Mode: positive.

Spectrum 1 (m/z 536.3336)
mz=104.1068 int=39 "C5H14NO+"; mz=125.0035 int=21; mz=166.0619 int=18 "C5H13NO3P+"; mz=173.0215 int=10 "C3H10O6P+"; mz=179.1382 int=11; mz=184.0743 int=100; mz=185.0762 int=21; mz=186.0736 int=15; mz=258.1135 int=13 "C15H16NO3+"; mz=347.1991 int=10 "C17H32O5P+"; mz=377.9188 int=9; mz=474.2900 int=9; mz=518.3260 int=14 "C26H49NO7P+ (H2O lost)"; mz=519.3232 int=14
Best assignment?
Tentative composition C26H51NO8P+. Likely class: Glycerophospholipids. Confidence 0.89. Retention time: 326 s.

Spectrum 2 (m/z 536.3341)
mz=83.0305 int=7; mz=104.1058 int=45 "C5H14NO+"; mz=107.0843 int=8 "C8H11+"; mz=116.9255 int=7; mz=125.0004 int=11 "C2H6O4P+"; mz=149.1340 int=6 "C11H17+"; mz=179.1466 int=8; mz=180.9042 int=8; mz=184.0748 int=100; mz=185.0774 int=14; mz=331.0285 int=6; mz=518.3245 int=12 "C26H49NO7P+ (H2O lost)"; mz=519.3290 int=11; mz=534.3156 int=12
Which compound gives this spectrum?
Ion C26H51NO8P+, likely [M+H]+ of C26H50NO8P; structure open. Likely class: Glycerophospholipids. Confidence 0.75. Retention time: 330 s.

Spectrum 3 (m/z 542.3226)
mz=109.1035 int=12; mz=146.9826 int=81 "C2H5NaO4P+"; mz=166.9036 int=11; mz=184.0745 int=100; mz=215.0192 int=14; mz=278.8785 int=12; mz=337.2750 int=82; mz=338.2762 int=19; mz=361.0248 int=12; mz=457.2370 int=29; mz=458.2358 int=21; mz=483.2513 int=44 "C23H41NaO7P+ (C3H9N lost)"; mz=484.2550 int=19; mz=542.3186 int=30 "C26H50NNaO7P+ (precursor)"
What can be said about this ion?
Tentative composition C26H50NNaO7P+. Likely class: Glycerophospholipids. Confidence 0.56. Retention time: 382 s.

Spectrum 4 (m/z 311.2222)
mz=79.0563 int=12; mz=81.0715 int=10 "C6H9+"; mz=91.0552 int=21 "C7H7+"; mz=99.0815 int=13 "C6H11O+"; mz=105.0683 int=22; mz=107.0905 int=12; mz=109.1025 int=12 "C8H13+"; mz=133.0992 int=14; mz=166.1392 int=11; mz=190.9732 int=11; mz=263.0947 int=11; mz=275.1978 int=26; mz=293.2093 int=100 "C18H29O3+ (H2O lost)"; mz=294.2148 int=18
Annotation?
Ion C18H31O4+, likely [M+H]+ of C18H30O4; structure open. Confidence 0.77. Retention time: 382 s.

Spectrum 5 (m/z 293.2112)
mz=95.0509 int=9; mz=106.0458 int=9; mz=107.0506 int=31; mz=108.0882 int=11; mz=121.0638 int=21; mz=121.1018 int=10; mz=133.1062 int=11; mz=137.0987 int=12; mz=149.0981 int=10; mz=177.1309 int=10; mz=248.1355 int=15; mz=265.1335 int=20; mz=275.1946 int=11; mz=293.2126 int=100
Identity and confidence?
Tentative composition C18H29O3+. Retention time: 385 s.

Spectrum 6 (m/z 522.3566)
mz=98.9865 int=10; mz=109.1056 int=10; mz=124.9983 int=10; mz=127.1118 int=8 "C8H15O+"; mz=156.0211 int=9; mz=167.9820 int=26; mz=184.0745 int=100; mz=185.0776 int=18; mz=267.1924 int=9; mz=329.0317 int=10; mz=339.2981 int=9; mz=415.8224 int=9; mz=463.2235 int=22; mz=464.2198 int=17
What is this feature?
Tentative composition C26H53NO7P+. Likely class: Glycerophospholipids. Confidence 0.56. Retention time: 406 s.

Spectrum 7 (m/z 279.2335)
mz=79.0547 int=15 "C6H7+"; mz=81.0710 int=33 "C6H9+"; mz=93.0704 int=31 "C7H9+"; mz=95.0863 int=100 "C7H11+"; mz=105.0711 int=30 "C8H9+"; mz=107.0855 int=35 "C8H11+"; mz=109.1006 int=48 "C8H13+"; mz=121.0997 int=11; mz=131.0857 int=28 "C10H11+"; mz=133.1049 int=12; mz=135.0801 int=11 "C9H11O+"; mz=135.1168 int=20 "C10H15+"; mz=145.1027 int=13 "C11H13+"; mz=201.1595 int=11
What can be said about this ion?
Likely the lipid FA 18:3 (C18H30O2, [M+H]+). Confidence 0.79. Retention time: 410 s.

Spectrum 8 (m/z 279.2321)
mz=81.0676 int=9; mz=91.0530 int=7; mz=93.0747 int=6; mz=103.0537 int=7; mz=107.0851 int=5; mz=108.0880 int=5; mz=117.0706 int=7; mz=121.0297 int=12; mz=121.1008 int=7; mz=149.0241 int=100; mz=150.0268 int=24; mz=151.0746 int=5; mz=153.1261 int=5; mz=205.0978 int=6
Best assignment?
Tentative composition C18H31O2+. A better scan would help confirm this. Some main peaks are unassigned, so the spectrum may be mixed. Retention time: 444 s.

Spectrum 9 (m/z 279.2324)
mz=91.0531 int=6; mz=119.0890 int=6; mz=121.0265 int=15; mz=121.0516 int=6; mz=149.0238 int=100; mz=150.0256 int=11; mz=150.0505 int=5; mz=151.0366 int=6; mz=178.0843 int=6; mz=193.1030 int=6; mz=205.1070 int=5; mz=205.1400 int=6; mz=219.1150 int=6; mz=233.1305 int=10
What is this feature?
Tentative composition C18H31O2+. A better scan would help confirm this. Some main peaks are unassigned, so the spectrum may be mixed. Retention time: 445 s.

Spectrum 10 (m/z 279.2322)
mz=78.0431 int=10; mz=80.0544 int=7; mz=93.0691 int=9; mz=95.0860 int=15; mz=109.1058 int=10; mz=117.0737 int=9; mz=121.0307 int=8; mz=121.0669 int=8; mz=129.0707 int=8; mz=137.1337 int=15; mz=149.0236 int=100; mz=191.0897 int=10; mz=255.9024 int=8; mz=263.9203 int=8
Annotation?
Tentative composition C18H31O2+. Some main peaks are unassigned, so the spectrum may be mixed. Retention time: 479 s.

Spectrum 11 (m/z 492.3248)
mz=129.0582 int=10; mz=156.9815 int=9; mz=184.8911 int=11; mz=186.1153 int=9; mz=233.0709 int=8; mz=233.9001 int=9; mz=251.0471 int=70 "C12H12O4P+"; mz=259.1638 int=12; mz=307.1115 int=72 "C16H20O4P+"; mz=308.1130 int=12; mz=363.1744 int=100 "C20H28O4P+"; mz=364.1735 int=26; mz=419.2343 int=19 "C24H36O4P+ (C4H11N lost)"; mz=420.2325 int=13 "C23H35NO4P+ (C5H12 lost)"
What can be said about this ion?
[M+NH4]+ of C28H43O4P; best candidate, uncertain: bis(2,4-ditert-butylphenyl) hydrogen phosphate, CC(C)(C)c1ccc(OP(=O)(O)Oc2ccc(C(C)(C)C)cc2C(C)(C)C)c(C(C)(C)C)c1. Likely class: Organic phosphoric acids and derivatives. A better scan would help confirm this. Confidence 0.59. Retention time: 521 s.
Ranked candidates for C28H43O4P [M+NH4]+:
bis(2,4-ditert-butylphenyl) hydrogen phosphate, CC(C)(C)c1ccc(OP(=O)(O)Oc2ccc(C(C)(C)C)cc2C(C)(C)C)c(C(C)(C)C)c1 (0.59)
bis(2,6-ditert-butylphenyl) hydrogen phosphate, CC(C)(C)c1cccc(C(C)(C)C)c1OP(=O)(O)Oc1c(C(C)(C)C)cccc1C(C)(C)C (0.03)
bis(3,5-ditert-butylphenyl) hydrogen phosphate, CC(C)(C)c1cc(OP(=O)(O)Oc2cc(C(C)(C)C)cc(C(C)(C)C)c2)cc(C(C)(C)C)c1 (0.03)
none of these (0.35)

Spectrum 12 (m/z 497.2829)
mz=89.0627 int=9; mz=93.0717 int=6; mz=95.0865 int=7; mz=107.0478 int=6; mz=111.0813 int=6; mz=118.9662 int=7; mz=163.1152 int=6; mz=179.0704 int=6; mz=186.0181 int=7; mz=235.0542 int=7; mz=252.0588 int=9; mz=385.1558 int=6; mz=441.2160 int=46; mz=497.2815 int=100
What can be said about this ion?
Ion formula C28H43NaO4P+; adduct and structure open. Another ion of the same compound would help confirm this. Retention time: 525 s.

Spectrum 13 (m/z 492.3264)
mz=101.0585 int=5; mz=184.8899 int=10; mz=251.0500 int=49; mz=252.0471 int=11; mz=258.8859 int=5; mz=283.2656 int=8; mz=307.1122 int=80 "C16H20O4P+"; mz=308.1161 int=10; mz=363.1743 int=100 "C20H28O4P+"; mz=364.1781 int=17; mz=365.1800 int=7; mz=419.2360 int=25 "C24H36O4P+ (C4H11N lost)"; mz=420.2415 int=6; mz=475.2976 int=9 "C28H44O4P+ (NH3 lost)"
What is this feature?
[M+NH4]+ of C28H43O4P; best candidate, uncertain: bis(2,4-ditert-butylphenyl) hydrogen phosphate, CC(C)(C)c1ccc(OP(=O)(O)Oc2ccc(C(C)(C)C)cc2C(C)(C)C)c(C(C)(C)C)c1. Likely class: Organic phosphoric acids and derivatives. Confidence 0.59. Retention time: 526 s.
Ranked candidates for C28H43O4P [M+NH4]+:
bis(2,4-ditert-butylphenyl) hydrogen phosphate, CC(C)(C)c1ccc(OP(=O)(O)Oc2ccc(C(C)(C)C)cc2C(C)(C)C)c(C(C)(C)C)c1 (0.59)
bis(2,6-ditert-butylphenyl) hydrogen phosphate, CC(C)(C)c1cccc(C(C)(C)C)c1OP(=O)(O)Oc1c(C(C)(C)C)cccc1C(C)(C)C (0.04)
bis(3,5-ditert-butylphenyl) hydrogen phosphate, CC(C)(C)c1cc(OP(=O)(O)Oc2cc(C(C)(C)C)cc(C(C)(C)C)c2)cc(C(C)(C)C)c1 (0.03)
none of these (0.34)

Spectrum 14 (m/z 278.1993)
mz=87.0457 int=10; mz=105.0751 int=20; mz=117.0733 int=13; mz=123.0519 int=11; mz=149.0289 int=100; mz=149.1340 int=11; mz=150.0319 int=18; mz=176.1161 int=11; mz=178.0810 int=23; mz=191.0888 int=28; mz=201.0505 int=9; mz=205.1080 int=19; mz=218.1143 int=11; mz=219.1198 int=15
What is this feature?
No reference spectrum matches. No formula scored well. Small ions: 87.0457 C4H7O2+. Retention time: 593 s.

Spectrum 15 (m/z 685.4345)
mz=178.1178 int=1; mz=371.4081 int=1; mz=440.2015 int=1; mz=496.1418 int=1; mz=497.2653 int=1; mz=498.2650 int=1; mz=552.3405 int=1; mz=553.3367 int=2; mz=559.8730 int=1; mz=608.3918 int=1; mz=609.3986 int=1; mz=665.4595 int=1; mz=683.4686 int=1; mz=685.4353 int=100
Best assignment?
Tentative composition C42H63NaO4P+. Another ion of the same compound would help confirm this. Retention time: 695 s.

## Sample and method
Species: Homo sapiens
MS platform: maXis
Material: breast milk
Method: RPLC positive mode, maXis impact HD
Data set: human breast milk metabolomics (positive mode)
Tags: breast milk, prenatal, drugs
